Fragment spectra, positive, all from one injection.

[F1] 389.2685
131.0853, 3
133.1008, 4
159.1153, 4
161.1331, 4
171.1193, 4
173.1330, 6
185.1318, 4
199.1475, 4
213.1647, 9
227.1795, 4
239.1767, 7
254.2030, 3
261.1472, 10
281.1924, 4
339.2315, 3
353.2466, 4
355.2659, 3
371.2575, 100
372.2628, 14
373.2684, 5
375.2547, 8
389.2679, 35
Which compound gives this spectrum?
Losses from the precursor: H2O to 371.2575. Assigned ions: 371.2575 C24H35O3+, 213.1647 C16H21+. Likely formula C24H36O4 ([M+H]+, ion C24H37O4+). Likely class: Steroids and steroid derivatives. Estimated probability 0.82. It comes off at 260 s.

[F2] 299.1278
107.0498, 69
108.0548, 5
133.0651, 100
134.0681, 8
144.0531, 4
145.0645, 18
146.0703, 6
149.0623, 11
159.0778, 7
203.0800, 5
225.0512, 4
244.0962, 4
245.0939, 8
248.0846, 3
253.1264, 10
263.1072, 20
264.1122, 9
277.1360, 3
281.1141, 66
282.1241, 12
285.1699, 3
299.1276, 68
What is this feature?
Losses from the precursor: 2 H2O to 263.1072. Tentatively Enterolactone, O=C1OCC(Cc2cccc(O)c2)C1Cc1cccc(O)c1 or a related isomer (C18H18O4, [M+H]+). A better scan would help confirm this. Estimated probability 0.67. It comes off at 247 s.
Structure candidates for C18H18O4 [M+H]+, most likely first: Enterolactone, O=C1OCC(Cc2cccc(O)c2)C1Cc1cccc(O)c1 0.31; 3,4-bis[(4-hydroxyphenyl)methyl]oxolan-2-one, O=C1OCC(Cc2ccc(O)cc2)C1Cc1ccc(O)cc1 0.03; other 0.66

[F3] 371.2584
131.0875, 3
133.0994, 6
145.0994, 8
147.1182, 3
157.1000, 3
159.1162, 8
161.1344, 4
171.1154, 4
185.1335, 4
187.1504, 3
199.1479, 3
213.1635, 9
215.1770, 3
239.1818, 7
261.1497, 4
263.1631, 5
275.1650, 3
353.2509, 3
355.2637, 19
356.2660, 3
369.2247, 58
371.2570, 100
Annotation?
The ion is C24H35O3+. A better scan would help confirm this. It comes off at 260 s.

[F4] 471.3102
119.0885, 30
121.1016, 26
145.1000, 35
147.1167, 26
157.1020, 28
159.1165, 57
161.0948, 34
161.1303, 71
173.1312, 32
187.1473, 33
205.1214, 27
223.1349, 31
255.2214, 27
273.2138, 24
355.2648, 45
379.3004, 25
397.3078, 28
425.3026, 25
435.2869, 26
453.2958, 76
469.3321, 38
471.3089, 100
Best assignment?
Main product ions: 187.1473 C14H19+, 159.1165 C12H15+. The ion is C29H43O5+. It comes off at 255 s.

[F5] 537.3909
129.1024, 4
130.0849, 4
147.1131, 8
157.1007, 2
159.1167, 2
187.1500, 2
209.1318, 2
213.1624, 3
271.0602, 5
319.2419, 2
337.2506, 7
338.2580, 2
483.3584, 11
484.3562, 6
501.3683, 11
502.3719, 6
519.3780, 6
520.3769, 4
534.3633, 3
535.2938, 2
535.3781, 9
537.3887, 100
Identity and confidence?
Losses from the precursor: 3 H2O to 483.3584. Fragment formulas: 519.3780 C30H51N2O5+, 501.3683 C30H49N2O4+, 483.3584 C30H47N2O3+, 159.1167 C12H15+, 147.1131 C6H15N2O2+, 129.1024 C6H13N2O+. Likely formula C30H52N2O6 ([M+H]+, ion C30H53N2O6+). It comes off at 240 s.

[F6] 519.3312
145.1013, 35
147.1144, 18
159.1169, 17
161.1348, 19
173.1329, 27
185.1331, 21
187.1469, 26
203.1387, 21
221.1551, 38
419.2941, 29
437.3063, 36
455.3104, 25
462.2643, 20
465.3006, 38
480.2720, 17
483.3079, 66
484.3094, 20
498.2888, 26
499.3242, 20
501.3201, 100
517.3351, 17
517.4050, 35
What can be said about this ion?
Losses from the precursor: H2O to 501.3201, 3 H2O to 465.3006. Assigned ions: 501.3201 C30H45O6+, 465.3006 C30H41O4+, 437.3063 C29H41O3+. The ion is C30H47O7+. It comes off at 260 s.

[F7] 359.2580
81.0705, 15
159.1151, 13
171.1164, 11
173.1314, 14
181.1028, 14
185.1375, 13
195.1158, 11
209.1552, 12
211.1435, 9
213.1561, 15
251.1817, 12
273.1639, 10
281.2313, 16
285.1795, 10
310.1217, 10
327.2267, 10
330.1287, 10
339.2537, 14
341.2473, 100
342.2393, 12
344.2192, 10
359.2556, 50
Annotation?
Losses from the precursor: H2O to 341.2473. By mass alone: 171.1164 C13H15+. Tentative formulas, best first: C23H35O3+, score 0.58. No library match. It comes off at 239 s.

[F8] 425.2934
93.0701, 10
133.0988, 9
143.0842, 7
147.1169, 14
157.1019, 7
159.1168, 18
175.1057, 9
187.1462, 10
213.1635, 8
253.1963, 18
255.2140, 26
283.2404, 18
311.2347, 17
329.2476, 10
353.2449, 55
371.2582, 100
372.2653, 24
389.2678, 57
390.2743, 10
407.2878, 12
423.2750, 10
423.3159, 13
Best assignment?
By mass alone: 159.1168 C12H15+, 147.1169 C11H15+, 93.0701 C7H9+. Formula: undetermined. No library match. It comes off at 257 s.

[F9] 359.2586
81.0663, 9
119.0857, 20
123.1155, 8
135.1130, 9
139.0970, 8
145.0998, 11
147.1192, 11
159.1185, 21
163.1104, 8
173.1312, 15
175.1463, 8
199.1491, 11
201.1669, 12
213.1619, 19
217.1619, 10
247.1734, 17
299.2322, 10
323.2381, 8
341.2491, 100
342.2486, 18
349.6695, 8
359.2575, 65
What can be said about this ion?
Losses from the precursor: H2O to 341.2491. Fragments: 323.2381 C23H31O+, 119.0857 C9H11+. The ion is C23H35O3+. It comes off at 240 s.

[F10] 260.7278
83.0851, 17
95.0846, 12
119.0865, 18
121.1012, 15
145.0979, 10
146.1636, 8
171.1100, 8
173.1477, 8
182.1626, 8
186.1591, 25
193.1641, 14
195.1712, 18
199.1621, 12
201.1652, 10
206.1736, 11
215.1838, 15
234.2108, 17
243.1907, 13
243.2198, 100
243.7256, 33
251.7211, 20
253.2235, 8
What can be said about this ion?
Formula: undetermined. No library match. It comes off at 250 s.

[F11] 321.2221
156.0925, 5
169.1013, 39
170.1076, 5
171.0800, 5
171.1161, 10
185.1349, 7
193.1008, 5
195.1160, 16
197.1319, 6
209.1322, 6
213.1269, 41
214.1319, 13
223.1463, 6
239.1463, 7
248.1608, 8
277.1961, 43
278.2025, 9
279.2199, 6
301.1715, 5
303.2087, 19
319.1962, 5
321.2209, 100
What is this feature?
Tentative composition C23H29O+. May be an in-source fragment. Estimated probability 0.76. It comes off at 258 s.

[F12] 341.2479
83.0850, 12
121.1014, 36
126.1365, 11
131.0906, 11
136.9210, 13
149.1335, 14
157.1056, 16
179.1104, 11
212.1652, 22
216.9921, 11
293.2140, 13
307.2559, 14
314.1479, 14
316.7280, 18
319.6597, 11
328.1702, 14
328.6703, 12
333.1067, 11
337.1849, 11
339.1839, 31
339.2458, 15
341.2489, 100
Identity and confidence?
Tentative composition C23H33O2+. A better scan would help confirm this. Much of the strong signal is not assigned to this ion. It comes off at 241 s.

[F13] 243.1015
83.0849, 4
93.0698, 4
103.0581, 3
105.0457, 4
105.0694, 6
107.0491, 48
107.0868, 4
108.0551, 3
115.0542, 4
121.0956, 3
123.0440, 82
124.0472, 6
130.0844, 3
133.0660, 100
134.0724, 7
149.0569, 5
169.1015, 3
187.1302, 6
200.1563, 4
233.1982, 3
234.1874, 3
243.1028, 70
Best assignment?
Likely formula C15H14O3 ([M+H]+, ion C15H15O3+). A better scan would help confirm this. Estimated probability 0.86. It comes off at 241 s.
Structure candidates for C15H14O3 [M+H]+, most likely first: Equol, Oc1ccc(C2COc3cc(O)ccc3C2)cc1 0.39; 3-(3-hydroxyphenyl)-3,4-dihydro-2H-1-benzopyran-7-ol, Oc1cccc(C2COc3cc(O)ccc3C2)c1 0.05; other 0.56

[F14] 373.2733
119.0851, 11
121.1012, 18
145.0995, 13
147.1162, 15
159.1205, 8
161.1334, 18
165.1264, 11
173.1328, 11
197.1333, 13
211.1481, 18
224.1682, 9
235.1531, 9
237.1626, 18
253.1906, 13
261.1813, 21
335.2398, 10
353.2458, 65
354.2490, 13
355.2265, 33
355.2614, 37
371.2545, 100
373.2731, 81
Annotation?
Peaks explained: 161.1334 C12H17+, 121.1012 C9H13+. The ion is C24H37O3+. It comes off at 255 s.

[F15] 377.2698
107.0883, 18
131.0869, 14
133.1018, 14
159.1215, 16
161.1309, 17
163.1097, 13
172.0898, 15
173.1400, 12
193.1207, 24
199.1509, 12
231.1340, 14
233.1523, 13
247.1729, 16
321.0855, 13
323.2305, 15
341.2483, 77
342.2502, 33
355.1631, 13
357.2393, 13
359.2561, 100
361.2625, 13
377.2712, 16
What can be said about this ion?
Losses from the precursor: 2 H2O to 341.2483. Tentative composition C23H37O4+. A better scan would help confirm this. It comes off at 240 s.

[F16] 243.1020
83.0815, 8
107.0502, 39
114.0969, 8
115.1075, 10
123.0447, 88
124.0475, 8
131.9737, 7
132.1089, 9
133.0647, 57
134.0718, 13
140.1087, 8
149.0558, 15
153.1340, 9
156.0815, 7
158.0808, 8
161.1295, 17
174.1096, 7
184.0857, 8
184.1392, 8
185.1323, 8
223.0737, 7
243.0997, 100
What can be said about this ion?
Formula: undetermined. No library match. It comes off at 242 s.

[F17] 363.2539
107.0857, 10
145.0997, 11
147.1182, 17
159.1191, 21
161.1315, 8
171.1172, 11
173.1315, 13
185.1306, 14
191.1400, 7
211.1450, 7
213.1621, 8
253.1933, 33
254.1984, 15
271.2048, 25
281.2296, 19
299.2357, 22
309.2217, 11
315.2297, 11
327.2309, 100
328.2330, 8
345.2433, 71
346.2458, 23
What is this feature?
Losses from the precursor: H2O to 345.2433, 3 H2O to 309.2217. Likely formula C22H34O4 ([M+H]+, ion C22H35O4+). A better scan would help confirm this. Estimated probability 0.79. It comes off at 244 s.
Structure candidates, most likely first: Dinorhyocholic acid, CC(C(=O)O)C1CCC2C3C(O)C(O)C4CC(O)CCC4(C)C3CCC12C as [M+H-H2O]+ 0.11; CC1C(=O)OC2CC3C4CCC5CC(O)C(O)CC5(C)C4CCC3(C)C21 as [M+H]+ 0.08; CC(C(=O)O)C1CCC2C3CCC4CC(O)CCC4(C)C3C(=O)CC12C as [M+H]+ 0.07; Dinoravicholic acid, CC(C(=O)O)C1C(O)CC2C3C(O)CC4CC(O)CCC4(C)C3CCC21C as [M+H-H2O]+ 0.06; other 0.68

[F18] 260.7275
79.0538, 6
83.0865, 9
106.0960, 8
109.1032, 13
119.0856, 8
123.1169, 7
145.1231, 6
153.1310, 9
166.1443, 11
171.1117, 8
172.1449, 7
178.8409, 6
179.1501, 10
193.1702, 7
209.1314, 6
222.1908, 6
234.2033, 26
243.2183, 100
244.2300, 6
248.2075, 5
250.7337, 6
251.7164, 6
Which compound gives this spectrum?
Formula: undetermined. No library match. It comes off at 249 s.

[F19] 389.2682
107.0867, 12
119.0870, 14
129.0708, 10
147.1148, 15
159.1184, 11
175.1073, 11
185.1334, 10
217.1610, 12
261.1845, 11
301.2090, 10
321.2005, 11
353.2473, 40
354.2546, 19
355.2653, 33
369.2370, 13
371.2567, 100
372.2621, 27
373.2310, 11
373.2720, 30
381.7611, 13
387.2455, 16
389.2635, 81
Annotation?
Losses from the precursor: H2O to 371.2567, 2 H2O to 353.2473. Formula: undetermined. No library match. It comes off at 247 s.

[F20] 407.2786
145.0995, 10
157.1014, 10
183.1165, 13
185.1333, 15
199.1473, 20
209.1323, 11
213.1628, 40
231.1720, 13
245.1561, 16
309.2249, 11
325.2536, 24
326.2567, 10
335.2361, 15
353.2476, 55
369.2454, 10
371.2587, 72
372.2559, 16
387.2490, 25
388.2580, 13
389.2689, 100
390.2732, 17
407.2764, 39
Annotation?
Losses from the precursor: H2O to 389.2689, 2 H2O to 371.2587, 3 H2O to 353.2476. Fragments: 389.2689 C24H37O4+, 371.2587 C24H35O3+, 353.2476 C24H33O2+, 213.1628 C16H21+. Likely 3-alpha-7-beta-12-keto, CC(CCC(=O)O)C1CCC2C3C(O)CC4CC(O)CCC4(C)C3CC(=O)C12C or a close isomer (C24H38O5, [M+H]+). Estimated probability 0.84. It comes off at 253 s.
Structure candidates for C24H38O5 [M+H]+, most likely first: 3-alpha-7-beta-12-keto, CC(CCC(=O)O)C1CCC2C3C(O)CC4CC(O)CCC4(C)C3CC(=O)C12C 0.27; 3alpha,12beta-Dihydroxy-11-oxo-5beta-cholan-24-oic Acid, CC(CCC(=O)O)C1CCC2C3CCC4CC(O)CCC4(C)C3C(=O)C(O)C12C 0.05; CC(CCC(=O)O)C1CC(=O)C2C3CCC4CC(O)CCC4(C)C3CC(O)C12C 0.04; other 0.64

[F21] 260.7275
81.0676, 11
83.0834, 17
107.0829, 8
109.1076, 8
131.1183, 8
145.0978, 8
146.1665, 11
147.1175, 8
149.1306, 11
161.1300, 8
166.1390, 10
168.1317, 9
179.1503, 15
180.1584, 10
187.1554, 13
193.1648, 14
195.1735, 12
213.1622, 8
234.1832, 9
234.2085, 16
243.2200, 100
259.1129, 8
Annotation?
Formula: undetermined. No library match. It comes off at 248 s.

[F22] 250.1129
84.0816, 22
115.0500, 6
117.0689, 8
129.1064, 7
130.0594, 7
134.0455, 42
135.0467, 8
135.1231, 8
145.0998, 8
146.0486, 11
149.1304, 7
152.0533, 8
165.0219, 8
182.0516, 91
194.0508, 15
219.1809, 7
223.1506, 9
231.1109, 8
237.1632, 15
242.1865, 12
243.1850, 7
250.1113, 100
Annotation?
Losses from the precursor: C4H8 to 194.0508, C5H8 to 182.0516. By mass alone: 115.0500 C4H7N2O2+. Formula: undetermined. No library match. It comes off at 249 s.

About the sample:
Sample origin: Mus musculus
Instrument: maXis
Study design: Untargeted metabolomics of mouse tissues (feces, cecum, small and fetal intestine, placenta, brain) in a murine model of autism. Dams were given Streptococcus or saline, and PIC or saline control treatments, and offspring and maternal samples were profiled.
Material: cecum
Treatment: saline control
Study: CalTech murine model autism study
MassIVE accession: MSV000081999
